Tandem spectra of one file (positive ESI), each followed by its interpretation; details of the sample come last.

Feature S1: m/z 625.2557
**major [25-100%]** 201.0545 [C12H9O3+]	323.0914 [C19H15O5+]	121.0647 [C8H9O+]	460.1760 [C27H26NO6+]	488.1702 [C28H26NO7+]	297.1120 [C18H17O4+]
**minor [0-25%]** 265.0855 [C17H13O3+]	282.0882 [C17H14O4+•]	291.0656 [C18H11O4+]	364.1178 [C21H18NO5+]	164.0704 [C9H10NO2+]	244.0596	93.0701	484.9993	263.0683	266.2136	101.8610	181.9654
Identity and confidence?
Tentatively Cannabisin D, COc1cc(C2c3cc(O)c(OC)cc3C=C(C(=O)NCCc3ccc(O)cc3)C2C(=O)NCCc2ccc(O)cc2)ccc1O or a related isomer (C36H36N2O8, [M+H]+). (p = 0.52). Elutes at 3.4 min.
Ranked candidates for C36H36N2O8 [M+H]+: Cannabisin D, COc1cc(C2c3cc(O)c(OC)cc3C=C(C(=O)NCCc3ccc(O)cc3)C2C(=O)NCCc2ccc(O)cc2)ccc1O (32%); COc1cc(C2c3cc(O)c(OC)cc3C(=CC(=O)NCCc3ccc(O)cc3)C2C(=O)NCCc2ccc(O)cc2)ccc1O (8%); Grossamide or its isomer, COc1cc(C2Oc3c(OC)cc(C=CC(=O)NCCc4ccc(O)cc4)cc3C2C(=O)NCCc2ccc(O)cc2)ccc1O (6%); Heliotropamide, COc1cc(C=C2C(=O)N(CCc3ccc(O)cc3)C(c3ccc(O)c(OC)c3)C2C(=O)NCCc2ccc(O)cc2)ccc1O (3%); COc1cc(C=C(C(=O)NCCc2ccc(O)cc2)C(=Cc2ccc(O)c(OC)c2)C(=O)NCCc2ccc(O)cc2)ccc1O (3%); not listed (48%)

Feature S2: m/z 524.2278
**major [25-100%]** 177.0547 [C10H9O3+]	201.0549 [C12H9O3+]	121.0647 [C8H9O+]	151.0753 [C9H11O2+]	312.1217 [C18H18NO4+]
**minor [0-25%]** 192.0650 [C10H10NO3+]	476.2053 [C28H30NO6+]	145.0287 [C9H5O2+]	193.0857 [C11H13O3+]	339.1222 [C20H19O5+]	91.0534 [C7H7+]	297.2127	118.0061	85.0020
Which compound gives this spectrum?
Tentative composition C29H34NO8+. Another ion of the same compound would help confirm this. (p = 0.59). Elutes at 3.4 min.

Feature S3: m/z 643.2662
**major [25-100%]** 462.1916 [C27H28NO6+]	177.0547 [C10H9O3+]	121.0649 [C8H9O+]	201.0544 [C12H9O3+]	325.1066 [C19H17O5+]	133.0285 [C8H5O2+]
**minor [0-25%]** 175.0392 [C10H7O3+]	164.0704 [C9H10NO2+]	149.0596 [C9H9O2+]	312.1233 [C18H18NO4+]	488.1678 [C28H26NO7+]	165.0544 [C9H9O3+]	145.0283 [C9H5O2+]	137.0595 [C8H9O2+]	323.0929 [C19H15O5+]	596.6194	164.8276	139.9860
Annotation?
[M+H]+ of C36H38N2O9; best candidate, uncertain: Cannabisin E, COc1cc(C(O)C(Oc2ccc(C=CC(=O)NCCc3ccc(O)cc3)cc2OC)C(=O)NCCc2ccc(O)cc2)ccc1O. (p = 0.60). Elutes at 3.5 min.
Ranked candidates for C36H38N2O9 [M+H]+: Cannabisin E, COc1cc(C(O)C(Oc2ccc(C=CC(=O)NCCc3ccc(O)cc3)cc2OC)C(=O)NCCc2ccc(O)cc2)ccc1O (60%); COc1cc(C=CC(=O)NCCc2ccc(O)cc2)cc(OC(C(=O)NCCc2ccc(O)cc2)C(O)c2ccc(O)c(OC)c2)c1 (11%); not listed (29%)

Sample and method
Organism or sample type: Zea mays, Bacillus subtilis
Mass spectrometer: Q-Exactive
Preparation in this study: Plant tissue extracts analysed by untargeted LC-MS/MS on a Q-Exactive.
Time: time point T4
Material: root
Study: Corn Time Laps II
Repository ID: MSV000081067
